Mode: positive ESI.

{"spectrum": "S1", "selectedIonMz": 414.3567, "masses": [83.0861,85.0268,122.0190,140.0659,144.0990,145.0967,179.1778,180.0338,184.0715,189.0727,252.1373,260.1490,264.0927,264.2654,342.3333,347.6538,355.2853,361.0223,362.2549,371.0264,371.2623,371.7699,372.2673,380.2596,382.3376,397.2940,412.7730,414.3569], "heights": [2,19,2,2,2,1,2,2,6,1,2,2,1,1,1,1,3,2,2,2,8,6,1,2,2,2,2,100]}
Ion formula probably C24H48NO4+. Retention 551 s.

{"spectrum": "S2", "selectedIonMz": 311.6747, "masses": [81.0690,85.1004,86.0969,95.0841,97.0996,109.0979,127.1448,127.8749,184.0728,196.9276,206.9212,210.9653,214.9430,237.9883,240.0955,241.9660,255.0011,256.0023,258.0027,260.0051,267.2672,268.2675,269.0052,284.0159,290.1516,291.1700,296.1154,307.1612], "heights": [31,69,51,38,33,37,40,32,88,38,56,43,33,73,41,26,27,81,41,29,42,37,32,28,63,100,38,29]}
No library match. No confident formula. By mass alone: 97.0996 C7H13+, 86.0969 C5H12N+, 85.1004 C6H13+. Retention 555 s.

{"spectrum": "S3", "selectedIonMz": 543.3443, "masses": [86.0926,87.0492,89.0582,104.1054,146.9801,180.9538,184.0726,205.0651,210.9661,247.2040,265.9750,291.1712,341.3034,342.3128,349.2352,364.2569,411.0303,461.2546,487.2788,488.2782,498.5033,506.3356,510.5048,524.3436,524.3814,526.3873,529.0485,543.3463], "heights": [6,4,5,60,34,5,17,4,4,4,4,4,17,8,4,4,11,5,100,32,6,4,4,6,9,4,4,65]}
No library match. Formula candidates: C28H51N2O6S+ (score 0.14, explains 67%). Losses from the precursor: C4H8 to 487.2788. By mass alone: 104.1054 C5H14NO+, 89.0582 C4H9O2+. Often a marker: 104.1054 (choline); isomers are possible. Retention 556 s.

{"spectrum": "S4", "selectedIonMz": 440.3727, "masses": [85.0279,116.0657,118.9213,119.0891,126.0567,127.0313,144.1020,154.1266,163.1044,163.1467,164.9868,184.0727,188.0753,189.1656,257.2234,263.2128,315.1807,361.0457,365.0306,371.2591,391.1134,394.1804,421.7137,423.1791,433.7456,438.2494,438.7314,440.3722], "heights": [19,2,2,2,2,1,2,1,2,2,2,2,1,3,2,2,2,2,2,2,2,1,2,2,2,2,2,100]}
Tentatively the lipid CAR 19:1 (C26H50NO4, [M]+). Retention 559 s.
Peak assignments: 440.3722 = C26H50NO4+ (precursor); 163.1467 = C12H19+; 144.1020 = C7H14NO2+; 85.0279 = C4H5O2+

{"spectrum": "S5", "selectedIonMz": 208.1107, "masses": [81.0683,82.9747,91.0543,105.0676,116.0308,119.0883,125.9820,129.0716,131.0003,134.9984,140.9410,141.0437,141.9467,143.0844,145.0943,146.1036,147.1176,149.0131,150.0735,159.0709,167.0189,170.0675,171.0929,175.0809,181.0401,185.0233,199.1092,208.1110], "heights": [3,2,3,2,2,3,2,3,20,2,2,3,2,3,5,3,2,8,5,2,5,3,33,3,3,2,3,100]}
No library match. No confident formula. By mass alone: 91.0543 C7H7+. Retention 560 s.

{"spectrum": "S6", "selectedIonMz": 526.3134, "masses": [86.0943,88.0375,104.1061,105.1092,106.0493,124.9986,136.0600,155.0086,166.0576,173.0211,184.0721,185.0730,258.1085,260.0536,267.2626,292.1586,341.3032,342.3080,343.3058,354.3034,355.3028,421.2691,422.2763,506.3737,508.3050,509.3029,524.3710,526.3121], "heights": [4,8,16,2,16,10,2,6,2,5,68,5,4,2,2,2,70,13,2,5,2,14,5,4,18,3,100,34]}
The ion is C24H49NO9P+. Class: Glycerophospholipids. Retention 561 s.
Peak assignments: 526.3121 = C24H49NO9P+ (precursor); 421.2691 = C21H42O6P+; 341.3032 = C21H41O3+; 184.0721 = C5H15NO4P+; 155.0086 = C3H8O5P+; 124.9986 = C2H6O4P+; 106.0493 = C3H8NO3+; 104.1061 = C5H14NO+; 88.0375 = C3H6NO2+

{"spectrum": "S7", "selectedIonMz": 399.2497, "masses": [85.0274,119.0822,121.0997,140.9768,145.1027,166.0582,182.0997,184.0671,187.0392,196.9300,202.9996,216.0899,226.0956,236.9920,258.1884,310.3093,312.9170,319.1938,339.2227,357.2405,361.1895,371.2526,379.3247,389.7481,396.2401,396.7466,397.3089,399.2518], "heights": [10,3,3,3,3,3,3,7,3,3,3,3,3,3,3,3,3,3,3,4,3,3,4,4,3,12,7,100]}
Ion formula probably C23H36NaO4+. Another ion of the same compound would help confirm this. Retention 561 s.

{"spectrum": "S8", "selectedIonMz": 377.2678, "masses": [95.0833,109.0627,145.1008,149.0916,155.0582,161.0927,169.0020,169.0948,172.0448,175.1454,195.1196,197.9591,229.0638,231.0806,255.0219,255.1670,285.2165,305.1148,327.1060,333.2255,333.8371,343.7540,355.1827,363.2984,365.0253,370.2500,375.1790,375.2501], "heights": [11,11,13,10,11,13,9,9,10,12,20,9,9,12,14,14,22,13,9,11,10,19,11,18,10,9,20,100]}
Ion formula probably C23H37O4+. Retention 561 s.

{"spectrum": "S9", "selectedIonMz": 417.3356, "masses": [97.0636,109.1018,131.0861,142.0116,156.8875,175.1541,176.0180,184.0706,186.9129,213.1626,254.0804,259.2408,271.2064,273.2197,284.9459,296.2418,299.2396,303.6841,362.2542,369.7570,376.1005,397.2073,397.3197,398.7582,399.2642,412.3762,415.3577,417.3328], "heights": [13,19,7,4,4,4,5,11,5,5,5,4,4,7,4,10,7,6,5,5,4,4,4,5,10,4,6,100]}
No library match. No confident formula. By mass alone: 142.0116 C5H4NO4+, 109.1018 C8H13+. Retention 562 s.

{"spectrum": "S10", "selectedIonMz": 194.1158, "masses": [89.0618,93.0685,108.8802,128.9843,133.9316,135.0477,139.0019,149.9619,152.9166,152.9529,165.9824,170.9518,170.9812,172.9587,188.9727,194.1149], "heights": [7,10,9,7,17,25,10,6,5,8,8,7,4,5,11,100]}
Ion formula probably C11H16NO2+. A better scan would help confirm this. Retention 565 s.

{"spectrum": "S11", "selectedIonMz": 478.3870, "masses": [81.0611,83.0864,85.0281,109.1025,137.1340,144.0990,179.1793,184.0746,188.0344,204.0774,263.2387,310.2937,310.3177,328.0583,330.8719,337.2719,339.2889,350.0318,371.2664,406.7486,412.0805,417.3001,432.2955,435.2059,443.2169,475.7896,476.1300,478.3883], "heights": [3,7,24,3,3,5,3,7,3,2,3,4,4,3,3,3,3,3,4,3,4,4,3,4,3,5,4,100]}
Ion formula probably C29H52NO4+. Retention 565 s.

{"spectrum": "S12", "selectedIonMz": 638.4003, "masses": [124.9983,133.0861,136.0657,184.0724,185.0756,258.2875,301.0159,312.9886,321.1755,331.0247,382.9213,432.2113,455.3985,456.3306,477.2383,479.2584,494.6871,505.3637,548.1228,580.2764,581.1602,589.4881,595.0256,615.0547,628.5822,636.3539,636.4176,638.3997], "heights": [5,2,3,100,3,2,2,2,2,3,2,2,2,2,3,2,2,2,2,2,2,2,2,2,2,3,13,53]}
Tentatively the lipid PC 23:1;O2 (C31H60NO10P, [M+H]+). Retention 566 s.
Peak assignments: 638.3997 = C31H61NO10P+ (precursor); 184.0724 = C5H15NO4P+; 124.9983 = C2H6O4P+

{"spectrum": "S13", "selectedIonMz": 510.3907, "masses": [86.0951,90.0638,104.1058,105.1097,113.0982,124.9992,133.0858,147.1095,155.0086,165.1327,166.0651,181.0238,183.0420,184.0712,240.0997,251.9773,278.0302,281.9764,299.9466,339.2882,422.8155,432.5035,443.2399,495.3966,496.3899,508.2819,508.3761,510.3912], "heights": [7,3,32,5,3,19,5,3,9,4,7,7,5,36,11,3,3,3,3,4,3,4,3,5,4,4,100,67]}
The ion is C26H57NO6P+. Retention 569 s.

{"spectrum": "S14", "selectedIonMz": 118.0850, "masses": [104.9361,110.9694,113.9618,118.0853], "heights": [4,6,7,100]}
The ion is C5H12NO2+. A better scan would help confirm this. Retention 569 s.

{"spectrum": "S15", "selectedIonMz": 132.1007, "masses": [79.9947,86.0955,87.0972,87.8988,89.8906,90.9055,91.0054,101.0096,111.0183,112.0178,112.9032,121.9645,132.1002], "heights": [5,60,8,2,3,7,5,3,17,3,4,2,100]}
Tentatively Leucine, CC(C)CC(N)C(=O)O or a related isomer (C6H13NO2, [M+H]+). Class: Carboxylic acids and derivatives. A better scan would help confirm this. Retention 570 s.
Chance of each structure for C6H13NO2 [M+H]+: Leucine, CC(C)CC(N)C(=O)O, p=0.66; Isoleucine, CCC(C)C(N)C(=O)O, p=0.04; none of these, p=0.30
Peak assignments: 132.1002 = C6H14NO2+ (precursor); 86.0955 = C5H12N+

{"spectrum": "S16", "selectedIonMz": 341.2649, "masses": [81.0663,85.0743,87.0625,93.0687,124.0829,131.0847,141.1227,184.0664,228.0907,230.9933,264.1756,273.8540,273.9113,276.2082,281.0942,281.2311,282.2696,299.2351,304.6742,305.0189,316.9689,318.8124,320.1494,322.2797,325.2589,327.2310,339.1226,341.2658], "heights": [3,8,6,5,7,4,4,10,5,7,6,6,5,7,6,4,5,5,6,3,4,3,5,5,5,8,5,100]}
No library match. No confident formula. By mass alone: 131.0847 C10H11+, 85.0743 C4H9N2+. Retention 571 s.

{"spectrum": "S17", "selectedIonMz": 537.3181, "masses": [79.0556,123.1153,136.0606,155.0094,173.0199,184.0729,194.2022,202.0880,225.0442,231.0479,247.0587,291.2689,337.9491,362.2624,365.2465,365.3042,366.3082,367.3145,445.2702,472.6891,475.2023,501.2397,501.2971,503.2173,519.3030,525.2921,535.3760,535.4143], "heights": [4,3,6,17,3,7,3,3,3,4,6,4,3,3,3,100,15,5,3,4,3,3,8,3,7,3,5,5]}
Tentatively the lipid LPG 20:2 (C26H49O9P, [M+H]+). Retention 574 s.
Peak assignments: 519.3030 = C26H48O8P+; 501.2971 = C26H46O7P+; 365.3042 = C23H41O3+; 247.0587 = C13H11O5+; 155.0094 = C3H8O5P+

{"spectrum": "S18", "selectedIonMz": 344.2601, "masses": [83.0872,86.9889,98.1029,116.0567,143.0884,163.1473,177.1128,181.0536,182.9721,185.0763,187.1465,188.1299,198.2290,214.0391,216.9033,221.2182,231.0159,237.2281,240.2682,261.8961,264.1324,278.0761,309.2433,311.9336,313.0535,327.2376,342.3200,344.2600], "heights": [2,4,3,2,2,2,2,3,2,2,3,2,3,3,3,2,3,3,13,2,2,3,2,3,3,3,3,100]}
Ion formula probably C19H38NO2S+. A better scan would help confirm this. Retention 576 s.

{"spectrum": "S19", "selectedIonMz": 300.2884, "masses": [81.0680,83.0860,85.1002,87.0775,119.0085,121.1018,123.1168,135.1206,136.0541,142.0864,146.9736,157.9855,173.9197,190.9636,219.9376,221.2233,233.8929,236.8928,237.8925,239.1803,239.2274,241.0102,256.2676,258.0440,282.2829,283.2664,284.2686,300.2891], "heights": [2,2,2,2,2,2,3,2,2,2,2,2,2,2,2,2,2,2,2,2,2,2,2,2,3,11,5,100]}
The ion is C18H38NO2+. Retention 578 s.

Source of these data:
Species: Mus musculus
MS platform: maXis
Dataset: CalTech murine model autism study
Tags: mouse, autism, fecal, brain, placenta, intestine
